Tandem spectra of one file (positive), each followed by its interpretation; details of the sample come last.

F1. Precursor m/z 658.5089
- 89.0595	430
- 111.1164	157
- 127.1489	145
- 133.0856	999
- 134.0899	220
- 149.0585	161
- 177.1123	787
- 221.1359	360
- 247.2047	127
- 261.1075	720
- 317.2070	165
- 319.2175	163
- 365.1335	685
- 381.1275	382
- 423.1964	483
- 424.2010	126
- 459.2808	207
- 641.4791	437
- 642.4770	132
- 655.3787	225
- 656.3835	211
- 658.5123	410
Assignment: Ion C33H72NO11+, likely [M+NH4]+ of C33H68O11; structure open. RT 7.3 min.

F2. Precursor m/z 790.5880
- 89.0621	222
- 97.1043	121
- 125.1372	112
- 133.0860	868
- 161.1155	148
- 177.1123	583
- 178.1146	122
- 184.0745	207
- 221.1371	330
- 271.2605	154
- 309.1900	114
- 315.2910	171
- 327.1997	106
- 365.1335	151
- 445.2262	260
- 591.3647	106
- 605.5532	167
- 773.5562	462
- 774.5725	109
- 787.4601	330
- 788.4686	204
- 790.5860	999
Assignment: Ion formula probably C39H84NO14+. Estimated probability 0.58. RT 7.2 min.

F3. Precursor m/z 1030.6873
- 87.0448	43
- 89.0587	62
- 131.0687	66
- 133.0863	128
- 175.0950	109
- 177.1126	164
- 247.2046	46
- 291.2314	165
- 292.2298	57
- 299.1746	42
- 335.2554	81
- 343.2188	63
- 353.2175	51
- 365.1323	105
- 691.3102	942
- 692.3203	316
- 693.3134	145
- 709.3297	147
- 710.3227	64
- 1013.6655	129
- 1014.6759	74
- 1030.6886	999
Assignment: Ion formula probably C51H100NO19+. RT 7.1 min.

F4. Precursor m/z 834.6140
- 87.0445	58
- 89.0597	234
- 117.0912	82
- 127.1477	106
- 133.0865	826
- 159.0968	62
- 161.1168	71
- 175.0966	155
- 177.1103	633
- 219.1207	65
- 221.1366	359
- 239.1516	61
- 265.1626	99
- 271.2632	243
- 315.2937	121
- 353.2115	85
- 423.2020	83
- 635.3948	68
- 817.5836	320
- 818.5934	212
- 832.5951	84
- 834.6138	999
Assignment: Ion formula probably C41H88NO15+. Estimated probability 0.56. RT 7.3 min.
Possible structures for C41H84O15 [M+NH4]+ (probability): CCCCCCCCCCCCCOCCOCCOCCOCCOCCOCCOCCOCCOCCOCCOCCOCCOCCOCCO: 33% | CC(C)CCCCCCCCCCOCCOCCOCCOCCOCCOCCOCCOCCOCCOCCOCCOCCOCCOCCO: 8% | other: 59%

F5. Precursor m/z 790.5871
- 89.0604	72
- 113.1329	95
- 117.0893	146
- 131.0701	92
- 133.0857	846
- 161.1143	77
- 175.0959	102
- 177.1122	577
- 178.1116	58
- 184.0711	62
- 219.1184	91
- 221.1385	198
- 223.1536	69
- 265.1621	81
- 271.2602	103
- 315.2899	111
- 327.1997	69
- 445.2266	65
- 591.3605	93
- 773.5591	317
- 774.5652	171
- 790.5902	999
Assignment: Mass differences fit NH3 to 773.5591. Ion formula probably C39H84NO14+. Estimated probability 0.67. RT 7.3 min.
Possible structures for C39H80O14 [M+NH4]+ (probability): CCCCCCCCCCCCCOCCOCCOCCOCCOCCOCCOCCOCCOCCOCCOCCOCCOCCO: 22% | CC(C)CCCCCCCCCCOCCOCCOCCOCCOCCOCCOCCOCCOCCOCCOCCOCCOCCO: 4% | other: 74%

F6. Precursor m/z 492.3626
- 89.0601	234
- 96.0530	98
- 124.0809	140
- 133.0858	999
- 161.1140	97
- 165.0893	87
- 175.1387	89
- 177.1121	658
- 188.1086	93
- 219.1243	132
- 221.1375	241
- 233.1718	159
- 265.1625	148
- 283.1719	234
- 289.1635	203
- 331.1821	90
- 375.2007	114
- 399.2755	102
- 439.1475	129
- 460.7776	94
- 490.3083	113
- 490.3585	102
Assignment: By mass alone: 133.0858 C6H13O3+, 89.0601 C4H9O2+. RT 7.3 min.

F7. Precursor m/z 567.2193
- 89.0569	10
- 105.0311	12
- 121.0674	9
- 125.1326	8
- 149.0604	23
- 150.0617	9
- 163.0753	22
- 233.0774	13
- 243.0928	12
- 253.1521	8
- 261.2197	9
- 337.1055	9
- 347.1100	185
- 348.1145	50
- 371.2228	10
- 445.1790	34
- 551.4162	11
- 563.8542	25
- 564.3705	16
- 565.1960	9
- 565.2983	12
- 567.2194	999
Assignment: [M+Na]+ of C29H36O10; best candidate, uncertain: 10-Deacetylbaccatin III, CC(=O)OC12COC1CC(O)C1(C)C(=O)C(O)C3=C(C)C(O)CC(O)(C(OC(=O)c4ccccc4)C21)C3(C)C. This scan alone may not settle the call. Estimated probability 0.57. RT 7.3 min.
Possible structures for C29H36O10 [M+Na]+ (probability): 10-Deacetylbaccatin III, CC(=O)OC12COC1CC(O)C1(C)C(=O)C(O)C3=C(C)C(O)CC(O)(C(OC(=O)c4ccccc4)C21)C3(C)C: 57% | other: 43%

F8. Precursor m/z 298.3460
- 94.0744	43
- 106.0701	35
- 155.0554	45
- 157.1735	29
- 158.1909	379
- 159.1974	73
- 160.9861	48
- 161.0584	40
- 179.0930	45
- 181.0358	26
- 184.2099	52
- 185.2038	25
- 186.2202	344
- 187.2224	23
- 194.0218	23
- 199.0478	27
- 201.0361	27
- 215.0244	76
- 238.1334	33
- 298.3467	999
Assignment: Ion formula C20H44N+; adduct and structure open. This scan alone may not settle the call. RT 7.2 min.

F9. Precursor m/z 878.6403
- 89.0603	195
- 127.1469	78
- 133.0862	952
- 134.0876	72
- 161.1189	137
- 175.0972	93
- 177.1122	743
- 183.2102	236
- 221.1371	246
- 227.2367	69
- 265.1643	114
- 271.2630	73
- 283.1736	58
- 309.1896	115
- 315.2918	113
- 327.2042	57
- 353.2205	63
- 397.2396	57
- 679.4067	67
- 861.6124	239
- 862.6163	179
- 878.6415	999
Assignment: Mass differences fit NH3 to 861.6124. Ion C43H92NO16+, likely [M+NH4]+ of C43H88O16; structure open. Estimated probability 0.71. RT 7.4 min.
Possible structures for C43H88O16 [M+NH4]+ (probability): CCCCCCCCCCCCCOCCOCCOCCOCCOCCOCCOCCOCCOCCOCCOCCOCCOCCOCCOCCO: 42% | CC(C)CCCCCCCCCCOCCOCCOCCOCCOCCOCCOCCOCCOCCOCCOCCOCCOCCOCCOCCO: 7% | other: 51%

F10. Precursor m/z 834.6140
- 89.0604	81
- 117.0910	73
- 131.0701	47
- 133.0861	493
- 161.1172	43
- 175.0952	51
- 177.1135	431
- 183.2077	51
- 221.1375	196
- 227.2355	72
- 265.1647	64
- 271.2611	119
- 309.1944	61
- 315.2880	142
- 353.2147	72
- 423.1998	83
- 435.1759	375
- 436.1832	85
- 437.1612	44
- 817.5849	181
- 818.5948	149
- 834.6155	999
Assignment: Mass differences fit NH3 to 817.5849. Ion formula probably C41H88NO15+. Estimated probability 0.56. RT 7.3 min.

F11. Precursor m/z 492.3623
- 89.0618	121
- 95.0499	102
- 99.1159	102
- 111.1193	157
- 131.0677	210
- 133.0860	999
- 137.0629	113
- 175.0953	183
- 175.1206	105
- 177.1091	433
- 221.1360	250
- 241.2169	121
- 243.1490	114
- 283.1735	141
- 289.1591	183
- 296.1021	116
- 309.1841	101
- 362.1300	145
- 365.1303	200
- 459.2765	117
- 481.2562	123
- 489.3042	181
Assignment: By mass alone: 133.0860 C6H13O3+, 99.1159 C7H15+. RT 7.3 min.

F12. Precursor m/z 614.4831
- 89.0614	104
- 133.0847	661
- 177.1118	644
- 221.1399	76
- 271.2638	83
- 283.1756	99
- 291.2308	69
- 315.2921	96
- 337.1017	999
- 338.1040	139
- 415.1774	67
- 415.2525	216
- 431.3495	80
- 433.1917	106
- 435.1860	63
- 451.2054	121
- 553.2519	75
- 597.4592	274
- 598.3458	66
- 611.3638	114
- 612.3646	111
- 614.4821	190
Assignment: Ion C31H68NO10+, likely [M+NH4]+ of C31H64O10; structure open. RT 7.3 min.

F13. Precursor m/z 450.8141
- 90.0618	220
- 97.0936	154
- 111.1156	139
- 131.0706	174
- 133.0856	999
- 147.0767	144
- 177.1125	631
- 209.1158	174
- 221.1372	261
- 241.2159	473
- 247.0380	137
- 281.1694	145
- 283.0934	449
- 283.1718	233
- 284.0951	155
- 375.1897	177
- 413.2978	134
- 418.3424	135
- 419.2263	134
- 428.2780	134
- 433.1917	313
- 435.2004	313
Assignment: By mass alone: 133.0856 C6H13O3+, 131.0706 C6H11O3+, 111.1156 C8H15+. RT 7.3 min.

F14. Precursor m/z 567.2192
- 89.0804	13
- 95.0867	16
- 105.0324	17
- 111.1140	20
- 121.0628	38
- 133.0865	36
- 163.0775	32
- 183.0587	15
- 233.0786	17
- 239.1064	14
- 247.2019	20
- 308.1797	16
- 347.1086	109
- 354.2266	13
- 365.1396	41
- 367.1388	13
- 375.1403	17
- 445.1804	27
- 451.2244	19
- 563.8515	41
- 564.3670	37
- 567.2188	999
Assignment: [M+Na]+ of C29H36O10; best candidate, uncertain: 10-Deacetylbaccatin III, CC(=O)OC12COC1CC(O)C1(C)C(=O)C(O)C3=C(C)C(O)CC(O)(C(OC(=O)c4ccccc4)C21)C3(C)C. Class: Prenol lipids. Estimated probability 0.61. RT 7.3 min.
Possible structures for C29H36O10 [M+Na]+ (probability): 10-Deacetylbaccatin III, CC(=O)OC12COC1CC(O)C1(C)C(=O)C(O)C3=C(C)C(O)CC(O)(C(OC(=O)c4ccccc4)C21)C3(C)C: 61% | CC(=O)OC1C2C3(OC(=O)c4ccccc4)COC3CC(O)C2(C)C(=O)C(O)C2=C(C)C(O)CC1(O)C2(C)C: 3% | other: 36%

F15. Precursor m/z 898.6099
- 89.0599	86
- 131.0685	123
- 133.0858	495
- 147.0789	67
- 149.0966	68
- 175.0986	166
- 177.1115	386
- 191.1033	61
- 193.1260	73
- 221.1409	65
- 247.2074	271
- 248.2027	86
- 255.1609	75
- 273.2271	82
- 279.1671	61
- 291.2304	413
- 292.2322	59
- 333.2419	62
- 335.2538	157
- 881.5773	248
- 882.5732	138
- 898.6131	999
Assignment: By mass alone: 133.0858 C6H13O3+, 89.0599 C4H9O2+. RT 7.2 min.

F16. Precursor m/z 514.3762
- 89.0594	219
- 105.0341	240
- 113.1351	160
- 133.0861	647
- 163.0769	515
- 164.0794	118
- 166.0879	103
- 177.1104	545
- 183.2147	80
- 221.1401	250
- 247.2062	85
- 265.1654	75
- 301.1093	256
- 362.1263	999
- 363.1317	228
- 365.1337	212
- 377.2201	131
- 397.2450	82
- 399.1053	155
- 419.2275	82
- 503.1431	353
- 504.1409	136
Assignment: By mass alone: 133.0861 C6H13O3+, 89.0594 C4H9O2+. RT 7.2 min.

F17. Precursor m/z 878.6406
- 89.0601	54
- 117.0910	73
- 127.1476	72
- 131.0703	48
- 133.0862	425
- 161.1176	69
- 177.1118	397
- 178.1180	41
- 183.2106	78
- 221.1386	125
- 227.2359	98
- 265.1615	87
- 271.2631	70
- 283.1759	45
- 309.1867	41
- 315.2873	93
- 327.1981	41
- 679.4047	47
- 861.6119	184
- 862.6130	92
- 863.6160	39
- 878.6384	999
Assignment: Mass differences fit NH3 to 861.6119. Ion C43H92NO16+, likely [M+NH4]+ of C43H88O16; structure open. Estimated probability 0.71. RT 7.3 min.
Possible structures for C43H88O16 [M+NH4]+ (probability): CCCCCCCCCCCCCOCCOCCOCCOCCOCCOCCOCCOCCOCCOCCOCCOCCOCCOCCOCCO: 42% | CC(C)CCCCCCCCCCOCCOCCOCCOCCOCCOCCOCCOCCOCCOCCOCCOCCOCCOCCOCCO: 7% | other: 51%

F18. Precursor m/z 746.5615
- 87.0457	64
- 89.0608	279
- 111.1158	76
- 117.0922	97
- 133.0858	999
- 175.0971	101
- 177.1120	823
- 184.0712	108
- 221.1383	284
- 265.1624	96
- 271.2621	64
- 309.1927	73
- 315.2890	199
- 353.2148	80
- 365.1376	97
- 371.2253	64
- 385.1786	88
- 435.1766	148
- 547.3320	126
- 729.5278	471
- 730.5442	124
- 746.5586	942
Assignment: Ion formula probably C37H80NO13+. Estimated probability 0.53. RT 7.3 min.
Possible structures for C37H76O13 [M+NH4]+ (probability): CCCCCCCCCCCCCOCCOCCOCCOCCOCCOCCOCCOCCOCCOCCOCCOCCO: 28% | CC(C)CCCCCCCCCCOCCOCCOCCOCCOCCOCCOCCOCCOCCOCCOCCOCCO: 4% | CCCCCCC(CCCCC)COCCOCCOCCOCCOCCOCCOCCOCCOCCOCCOCCOCCO: 3% | other: 65%

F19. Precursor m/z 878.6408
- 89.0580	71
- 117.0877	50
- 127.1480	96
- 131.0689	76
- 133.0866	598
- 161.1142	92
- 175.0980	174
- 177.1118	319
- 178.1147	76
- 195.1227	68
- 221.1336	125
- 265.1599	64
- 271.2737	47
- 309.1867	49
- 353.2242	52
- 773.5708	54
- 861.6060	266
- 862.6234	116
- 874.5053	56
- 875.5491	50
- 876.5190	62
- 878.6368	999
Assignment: Ion formula probably C43H92NO16+. This scan alone may not settle the call. RT 7.2 min.

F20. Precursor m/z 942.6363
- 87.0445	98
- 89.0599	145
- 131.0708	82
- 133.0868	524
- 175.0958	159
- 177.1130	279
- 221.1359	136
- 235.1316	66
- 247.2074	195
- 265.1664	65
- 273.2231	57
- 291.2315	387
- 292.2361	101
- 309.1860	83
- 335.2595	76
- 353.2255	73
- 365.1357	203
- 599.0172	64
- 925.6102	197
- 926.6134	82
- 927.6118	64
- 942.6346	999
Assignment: Mass differences fit NH3 to 925.6102. Ion formula probably C47H92NO17+. Estimated probability 0.51. RT 7.1 min.
Possible structures for C47H88O17 [M+NH4]+ (probability): CCCCCCCCCc1ccc(OCCOCCOCCOCCOCCOCCOCCOCCOCCOCCOCCOCCOCCOCCOCCOCCO)cc1: 37% | other: 63%

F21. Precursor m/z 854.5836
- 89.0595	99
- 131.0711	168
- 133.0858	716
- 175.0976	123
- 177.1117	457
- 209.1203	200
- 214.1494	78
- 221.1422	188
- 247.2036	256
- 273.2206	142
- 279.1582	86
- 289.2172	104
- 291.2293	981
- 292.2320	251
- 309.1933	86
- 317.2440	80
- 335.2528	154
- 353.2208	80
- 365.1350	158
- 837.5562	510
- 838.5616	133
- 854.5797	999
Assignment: Mass differences fit NH3 to 837.5562. Ion formula probably C43H84NO15+. This scan alone may not settle the call. Estimated probability 0.72. RT 7.2 min.

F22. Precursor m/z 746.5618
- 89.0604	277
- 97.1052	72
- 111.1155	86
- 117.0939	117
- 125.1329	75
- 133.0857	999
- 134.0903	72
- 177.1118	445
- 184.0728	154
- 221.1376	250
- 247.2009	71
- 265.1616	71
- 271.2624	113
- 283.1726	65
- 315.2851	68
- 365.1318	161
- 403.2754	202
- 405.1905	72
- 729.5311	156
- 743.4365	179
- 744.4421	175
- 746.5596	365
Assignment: Ion C37H80NO13+, likely [M+NH4]+ of C37H76O13; structure open. Class: Organooxygen compounds. Estimated probability 0.75. RT 7.3 min.
Possible structures for C37H76O13 [M+NH4]+ (probability): CCCCCCCCCCCCCOCCOCCOCCOCCOCCOCCOCCOCCOCCOCCOCCOCCO: 20% | other: 80%

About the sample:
Sample origin: Homo sapiens
Mass spectrometer: maXis
Study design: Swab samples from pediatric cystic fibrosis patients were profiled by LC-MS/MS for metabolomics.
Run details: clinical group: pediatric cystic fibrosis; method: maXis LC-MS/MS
Title: Pediatric CF samples
